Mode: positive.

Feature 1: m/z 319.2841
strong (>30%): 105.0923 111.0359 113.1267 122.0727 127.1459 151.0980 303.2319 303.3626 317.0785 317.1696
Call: Tentative composition C18H39O4+. This scan alone may not settle the call. RT = 27.5 min

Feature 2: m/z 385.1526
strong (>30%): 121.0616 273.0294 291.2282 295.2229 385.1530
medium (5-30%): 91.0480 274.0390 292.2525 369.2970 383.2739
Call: [M+Na]+ of C20H27O4P; best candidate, uncertain: 2-Ethylhexyl diphenyl phosphate, CCCCC(CC)COP(=O)(Oc1ccccc1)Oc1ccccc1. RT = 27.9 min

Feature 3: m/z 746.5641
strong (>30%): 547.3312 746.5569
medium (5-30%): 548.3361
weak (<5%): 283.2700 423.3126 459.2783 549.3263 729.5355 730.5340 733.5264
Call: Candidate ion formulas, none certain: C43H76N3O7+ 0.13. RT = 27.9 min

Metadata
Species: Bacteria (unidentified marine isolate)
Mass spectrometer: micrOTOF-Q II
Sample: insecticidal activity class: C; method: C18 reverse phase, ESI positive, micrOTOF-Q II; material: bacterial culture extract; medium: A1 liquid medium; extract: ethyl acetate
Study: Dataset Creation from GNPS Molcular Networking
Tags: Marine, Bacteria
MassIVE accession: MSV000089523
